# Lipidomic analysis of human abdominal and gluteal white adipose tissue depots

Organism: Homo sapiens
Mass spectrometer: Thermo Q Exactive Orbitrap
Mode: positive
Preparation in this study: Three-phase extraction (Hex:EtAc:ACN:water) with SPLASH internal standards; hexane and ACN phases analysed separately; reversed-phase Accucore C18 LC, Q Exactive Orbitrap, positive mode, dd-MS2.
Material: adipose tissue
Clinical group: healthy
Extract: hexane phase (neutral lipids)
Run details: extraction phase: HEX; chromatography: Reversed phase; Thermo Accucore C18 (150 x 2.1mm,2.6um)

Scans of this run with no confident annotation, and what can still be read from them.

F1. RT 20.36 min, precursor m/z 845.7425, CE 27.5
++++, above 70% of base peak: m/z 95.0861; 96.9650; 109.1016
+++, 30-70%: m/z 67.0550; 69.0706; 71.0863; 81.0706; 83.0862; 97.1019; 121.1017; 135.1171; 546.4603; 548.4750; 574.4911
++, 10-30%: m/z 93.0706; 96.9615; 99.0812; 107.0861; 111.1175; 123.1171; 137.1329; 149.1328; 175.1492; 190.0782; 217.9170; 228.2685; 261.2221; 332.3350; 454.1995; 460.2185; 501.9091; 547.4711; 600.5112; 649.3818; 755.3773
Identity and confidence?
Ion formula C53H98NO6+; adduct and structure open. Class: Glycerolipids. What was isolated is the M+1 isotope of that ion.

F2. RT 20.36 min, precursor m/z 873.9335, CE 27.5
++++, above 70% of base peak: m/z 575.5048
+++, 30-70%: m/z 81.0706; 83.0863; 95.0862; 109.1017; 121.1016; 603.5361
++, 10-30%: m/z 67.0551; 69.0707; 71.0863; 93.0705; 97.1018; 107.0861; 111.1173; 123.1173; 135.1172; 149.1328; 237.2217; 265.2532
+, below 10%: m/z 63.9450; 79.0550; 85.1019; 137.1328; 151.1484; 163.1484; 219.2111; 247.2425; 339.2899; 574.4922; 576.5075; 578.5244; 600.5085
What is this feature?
Low-mass fragments fit 163.1484 C12H19+, 111.1173 C8H15+, 109.1017 C8H13+, 107.0861 C8H11+, 97.1018 C7H13+, 95.0862 C7H11+, 93.0705 C7H9+, 85.1019 C6H13+, 83.0863 C6H11+, 81.0706 C6H9+, 79.0550 C6H7+, 71.0863 C5H11+, 69.0707 C5H9+, 67.0551 C5H7+. The spectrum may be mixed.

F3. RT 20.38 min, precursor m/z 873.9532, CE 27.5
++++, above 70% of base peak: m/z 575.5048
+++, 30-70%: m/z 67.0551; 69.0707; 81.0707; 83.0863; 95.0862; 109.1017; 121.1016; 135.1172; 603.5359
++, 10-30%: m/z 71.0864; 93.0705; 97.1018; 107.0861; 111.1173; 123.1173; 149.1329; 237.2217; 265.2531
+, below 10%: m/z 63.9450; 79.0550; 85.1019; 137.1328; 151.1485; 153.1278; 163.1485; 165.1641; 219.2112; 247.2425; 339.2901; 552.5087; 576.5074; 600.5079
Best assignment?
Low-mass fragments fit 163.1485 C12H19+, 151.1485 C11H19+, 111.1173 C8H15+, 109.1017 C8H13+, 107.0861 C8H11+, 97.1018 C7H13+, 95.0862 C7H11+, 93.0705 C7H9+, 85.1019 C6H13+, 83.0863 C6H11+, 81.0707 C6H9+, 79.0550 C6H7+, 71.0864 C5H11+, 69.0707 C5H9+, 67.0551 C5H7+. The spectrum may be mixed.

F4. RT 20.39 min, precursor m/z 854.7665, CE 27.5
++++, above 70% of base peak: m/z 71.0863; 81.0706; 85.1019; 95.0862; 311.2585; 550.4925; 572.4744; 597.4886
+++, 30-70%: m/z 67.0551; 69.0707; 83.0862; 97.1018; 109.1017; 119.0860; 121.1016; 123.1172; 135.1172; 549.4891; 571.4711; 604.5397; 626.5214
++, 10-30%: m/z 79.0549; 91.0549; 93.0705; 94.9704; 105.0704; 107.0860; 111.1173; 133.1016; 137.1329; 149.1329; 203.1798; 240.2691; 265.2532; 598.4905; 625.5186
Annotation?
Low-mass fragments fit 133.1016 C10H13+, 119.0860 C9H11+, 111.1173 C8H15+, 109.1017 C8H13+, 107.0860 C8H11+, 105.0704 C8H9+, 97.1018 C7H13+, 95.0862 C7H11+, 93.0705 C7H9+, 91.0549 C7H7+, 85.1019 C6H13+, 83.0862 C6H11+, 81.0706 C6H9+, 79.0549 C6H7+, 71.0863 C5H11+, 69.0707 C5H9+, 67.0551 C5H7+. Commonly read as 91.0549 (benzyl or tropylium), though other structures fit. The spectrum may be mixed.

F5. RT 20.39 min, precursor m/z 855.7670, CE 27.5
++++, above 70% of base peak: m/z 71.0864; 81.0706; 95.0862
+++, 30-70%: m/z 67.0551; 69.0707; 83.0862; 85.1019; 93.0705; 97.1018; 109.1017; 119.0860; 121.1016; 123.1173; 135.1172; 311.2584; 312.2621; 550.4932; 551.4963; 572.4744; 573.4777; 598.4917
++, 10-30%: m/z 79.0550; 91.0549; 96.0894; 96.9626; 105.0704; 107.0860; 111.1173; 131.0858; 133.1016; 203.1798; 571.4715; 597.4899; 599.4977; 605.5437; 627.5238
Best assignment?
Low-mass fragments fit 133.1016 C10H13+, 131.0858 C10H11+, 119.0860 C9H11+, 111.1173 C8H15+, 109.1017 C8H13+, 107.0860 C8H11+, 105.0704 C8H9+, 97.1018 C7H13+, 95.0862 C7H11+, 93.0705 C7H9+, 91.0549 C7H7+, 85.1019 C6H13+, 83.0862 C6H11+, 81.0706 C6H9+, 79.0550 C6H7+, 71.0864 C5H11+, 69.0707 C5H9+, 67.0551 C5H7+. Commonly read as 91.0549 (benzyl or tropylium), though other structures fit.

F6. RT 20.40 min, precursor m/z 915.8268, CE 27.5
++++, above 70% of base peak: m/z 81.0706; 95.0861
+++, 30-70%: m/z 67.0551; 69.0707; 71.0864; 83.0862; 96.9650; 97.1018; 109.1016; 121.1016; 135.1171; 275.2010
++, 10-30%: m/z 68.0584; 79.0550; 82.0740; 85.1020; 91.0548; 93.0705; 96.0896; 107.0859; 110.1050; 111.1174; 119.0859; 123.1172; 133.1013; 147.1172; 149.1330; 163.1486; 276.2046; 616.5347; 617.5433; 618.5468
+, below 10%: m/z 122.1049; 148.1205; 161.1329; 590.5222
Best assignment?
Low-mass fragments fit 163.1486 C12H19+, 161.1329 C12H17+, 147.1172 C11H15+, 133.1013 C10H13+, 119.0859 C9H11+, 111.1174 C8H15+, 109.1016 C8H13+, 107.0859 C8H11+, 97.1018 C7H13+, 95.0861 C7H11+, 93.0705 C7H9+, 91.0548 C7H7+, 85.1020 C6H13+, 83.0862 C6H11+, 81.0706 C6H9+, 79.0550 C6H7+, 71.0864 C5H11+, 69.0707 C5H9+, 67.0551 C5H7+.

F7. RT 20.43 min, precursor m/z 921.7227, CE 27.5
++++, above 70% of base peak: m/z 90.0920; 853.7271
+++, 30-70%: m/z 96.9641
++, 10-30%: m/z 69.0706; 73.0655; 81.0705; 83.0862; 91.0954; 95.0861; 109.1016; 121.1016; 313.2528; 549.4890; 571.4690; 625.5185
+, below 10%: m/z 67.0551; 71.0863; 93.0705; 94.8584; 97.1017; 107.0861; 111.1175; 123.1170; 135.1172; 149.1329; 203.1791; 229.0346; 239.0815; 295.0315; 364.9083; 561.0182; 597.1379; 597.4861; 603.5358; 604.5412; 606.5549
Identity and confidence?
Low-mass fragments fit 111.1175 C8H15+, 109.1016 C8H13+, 107.0861 C8H11+, 97.1017 C7H13+, 95.0861 C7H11+, 93.0705 C7H9+, 90.0920 C4H12NO+, 83.0862 C6H11+, 81.0705 C6H9+, 73.0655 C4H9O+, 71.0863 C5H11+, 69.0706 C5H9+, 67.0551 C5H7+.

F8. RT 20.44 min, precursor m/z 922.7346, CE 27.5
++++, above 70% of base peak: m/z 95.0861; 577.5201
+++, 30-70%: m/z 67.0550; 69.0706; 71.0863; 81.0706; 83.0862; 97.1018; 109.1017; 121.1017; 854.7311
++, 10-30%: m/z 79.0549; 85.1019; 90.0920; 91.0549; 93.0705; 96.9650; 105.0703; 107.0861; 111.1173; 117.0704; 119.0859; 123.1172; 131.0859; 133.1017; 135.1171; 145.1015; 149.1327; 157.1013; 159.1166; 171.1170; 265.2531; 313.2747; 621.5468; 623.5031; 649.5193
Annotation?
Low-mass fragments fit 145.1015 C11H13+, 133.1017 C10H13+, 131.0859 C10H11+, 119.0859 C9H11+, 117.0704 C9H9+, 111.1173 C8H15+, 109.1017 C8H13+, 107.0861 C8H11+, 105.0703 C8H9+, 97.1018 C7H13+, 95.0861 C7H11+, 93.0705 C7H9+, 91.0549 C7H7+, 90.0920 C4H12NO+, 85.1019 C6H13+, 83.0862 C6H11+, 81.0706 C6H9+, 79.0549 C6H7+, 71.0863 C5H11+, 69.0706 C5H9+, 67.0550 C5H7+. Commonly read as 91.0549 (benzyl or tropylium), though other structures fit.

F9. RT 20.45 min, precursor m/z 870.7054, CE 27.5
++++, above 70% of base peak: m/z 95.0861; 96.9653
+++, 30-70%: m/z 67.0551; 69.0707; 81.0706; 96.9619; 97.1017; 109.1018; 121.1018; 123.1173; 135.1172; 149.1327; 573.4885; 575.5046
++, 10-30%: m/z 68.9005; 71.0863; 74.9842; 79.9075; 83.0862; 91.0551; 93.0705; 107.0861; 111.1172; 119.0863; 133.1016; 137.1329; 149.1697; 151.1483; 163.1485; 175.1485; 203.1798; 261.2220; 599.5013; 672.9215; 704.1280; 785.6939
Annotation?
Low-mass fragments fit 163.1485 C12H19+, 133.1016 C10H13+, 119.0863 C9H11+, 111.1172 C8H15+, 109.1018 C8H13+, 107.0861 C8H11+, 97.1017 C7H13+, 95.0861 C7H11+, 93.0705 C7H9+, 91.0551 C7H7+, 83.0862 C6H11+, 81.0706 C6H9+, 71.0863 C5H11+, 69.0707 C5H9+, 67.0551 C5H7+.

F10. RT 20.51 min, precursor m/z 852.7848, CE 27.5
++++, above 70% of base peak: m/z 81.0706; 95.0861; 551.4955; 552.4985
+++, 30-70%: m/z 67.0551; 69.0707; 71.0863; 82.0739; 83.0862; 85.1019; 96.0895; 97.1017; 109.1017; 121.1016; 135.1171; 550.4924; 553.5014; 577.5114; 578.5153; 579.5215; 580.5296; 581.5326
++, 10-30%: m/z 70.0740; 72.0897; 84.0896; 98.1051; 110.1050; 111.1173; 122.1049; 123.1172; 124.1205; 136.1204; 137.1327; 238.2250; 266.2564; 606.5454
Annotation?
Low-mass fragments fit 111.1173 C8H15+, 109.1017 C8H13+, 97.1017 C7H13+, 95.0861 C7H11+, 85.1019 C6H13+, 83.0862 C6H11+, 81.0706 C6H9+, 71.0863 C5H11+, 69.0707 C5H9+, 67.0551 C5H7+.

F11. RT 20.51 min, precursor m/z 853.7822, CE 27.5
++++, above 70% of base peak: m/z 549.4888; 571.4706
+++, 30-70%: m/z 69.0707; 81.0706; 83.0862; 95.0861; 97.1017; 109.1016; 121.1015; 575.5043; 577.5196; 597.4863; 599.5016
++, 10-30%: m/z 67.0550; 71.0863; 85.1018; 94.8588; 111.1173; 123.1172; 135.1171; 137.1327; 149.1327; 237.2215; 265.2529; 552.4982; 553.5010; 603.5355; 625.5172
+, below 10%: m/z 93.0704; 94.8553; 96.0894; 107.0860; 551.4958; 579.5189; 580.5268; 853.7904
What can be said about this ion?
Low-mass fragments fit 111.1173 C8H15+, 109.1016 C8H13+, 107.0860 C8H11+, 97.1017 C7H13+, 95.0861 C7H11+, 93.0704 C7H9+, 85.1018 C6H13+, 83.0862 C6H11+, 81.0706 C6H9+, 71.0863 C5H11+, 69.0707 C5H9+, 67.0550 C5H7+. The spectrum may be mixed.

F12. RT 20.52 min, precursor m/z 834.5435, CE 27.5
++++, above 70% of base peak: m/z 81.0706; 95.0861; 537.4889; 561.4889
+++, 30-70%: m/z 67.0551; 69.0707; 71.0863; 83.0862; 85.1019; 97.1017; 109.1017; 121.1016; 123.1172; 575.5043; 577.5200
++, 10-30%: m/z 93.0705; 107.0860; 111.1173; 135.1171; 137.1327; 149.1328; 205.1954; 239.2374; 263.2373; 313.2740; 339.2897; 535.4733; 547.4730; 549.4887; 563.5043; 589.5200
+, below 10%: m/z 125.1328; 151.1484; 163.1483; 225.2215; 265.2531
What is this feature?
Low-mass fragments fit 151.1484 C11H19+, 125.1328 C9H17+, 111.1173 C8H15+, 109.1017 C8H13+, 107.0860 C8H11+, 97.1017 C7H13+, 95.0861 C7H11+, 93.0705 C7H9+, 85.1019 C6H13+, 83.0862 C6H11+, 81.0706 C6H9+, 71.0863 C5H11+, 69.0707 C5H9+, 67.0551 C5H7+. The spectrum may be mixed.

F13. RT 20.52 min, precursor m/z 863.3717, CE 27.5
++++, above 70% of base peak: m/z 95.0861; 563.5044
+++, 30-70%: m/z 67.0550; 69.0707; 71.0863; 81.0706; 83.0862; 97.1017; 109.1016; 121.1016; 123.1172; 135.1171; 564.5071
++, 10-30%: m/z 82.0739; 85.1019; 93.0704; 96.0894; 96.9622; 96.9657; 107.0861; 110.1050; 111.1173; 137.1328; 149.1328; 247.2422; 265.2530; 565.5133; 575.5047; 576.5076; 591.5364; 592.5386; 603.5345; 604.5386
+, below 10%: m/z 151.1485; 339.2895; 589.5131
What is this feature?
Low-mass fragments fit 151.1485 C11H19+, 111.1173 C8H15+, 109.1016 C8H13+, 107.0861 C8H11+, 97.1017 C7H13+, 95.0861 C7H11+, 93.0704 C7H9+, 85.1019 C6H13+, 83.0862 C6H11+, 81.0706 C6H9+, 71.0863 C5H11+, 69.0707 C5H9+, 67.0550 C5H7+.

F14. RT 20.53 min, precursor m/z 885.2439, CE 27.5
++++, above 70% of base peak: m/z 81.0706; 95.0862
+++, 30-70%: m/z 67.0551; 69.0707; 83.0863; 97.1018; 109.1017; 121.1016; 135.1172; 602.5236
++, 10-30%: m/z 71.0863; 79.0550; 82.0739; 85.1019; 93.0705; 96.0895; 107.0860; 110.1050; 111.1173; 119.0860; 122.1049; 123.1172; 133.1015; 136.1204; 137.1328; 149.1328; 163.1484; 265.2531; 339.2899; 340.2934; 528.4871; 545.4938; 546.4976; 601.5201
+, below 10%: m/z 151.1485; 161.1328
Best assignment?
Low-mass fragments fit 163.1484 C12H19+, 161.1328 C12H17+, 151.1485 C11H19+, 133.1015 C10H13+, 119.0860 C9H11+, 111.1173 C8H15+, 109.1017 C8H13+, 107.0860 C8H11+, 97.1018 C7H13+, 95.0862 C7H11+, 93.0705 C7H9+, 85.1019 C6H13+, 83.0863 C6H11+, 81.0706 C6H9+, 79.0550 C6H7+, 71.0863 C5H11+, 69.0707 C5H9+, 67.0551 C5H7+. The spectrum may be mixed.

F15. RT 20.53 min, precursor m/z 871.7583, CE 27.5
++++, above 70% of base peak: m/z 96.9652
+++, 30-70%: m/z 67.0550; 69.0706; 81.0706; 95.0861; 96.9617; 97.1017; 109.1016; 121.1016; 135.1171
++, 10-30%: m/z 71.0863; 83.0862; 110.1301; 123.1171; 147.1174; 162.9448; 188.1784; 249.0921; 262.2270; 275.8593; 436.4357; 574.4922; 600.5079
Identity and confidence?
Ion formula C55H100NO6+; adduct and structure open. Class: Glycerolipids. What was isolated is the M+1 isotope of that ion.

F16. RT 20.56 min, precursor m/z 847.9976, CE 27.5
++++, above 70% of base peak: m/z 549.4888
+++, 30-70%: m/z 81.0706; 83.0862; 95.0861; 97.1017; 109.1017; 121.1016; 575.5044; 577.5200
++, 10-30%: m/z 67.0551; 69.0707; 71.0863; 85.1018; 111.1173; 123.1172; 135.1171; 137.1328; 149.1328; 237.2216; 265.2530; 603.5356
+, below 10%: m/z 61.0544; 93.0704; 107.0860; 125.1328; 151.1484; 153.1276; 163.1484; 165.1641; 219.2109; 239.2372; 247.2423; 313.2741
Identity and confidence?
Low-mass fragments fit 151.1484 C11H19+, 111.1173 C8H15+, 109.1017 C8H13+, 107.0860 C8H11+, 97.1017 C7H13+, 95.0861 C7H11+, 93.0704 C7H9+, 85.1018 C6H13+, 83.0862 C6H11+, 81.0706 C6H9+, 71.0863 C5H11+, 69.0707 C5H9+, 67.0551 C5H7+. The spectrum may be mixed.
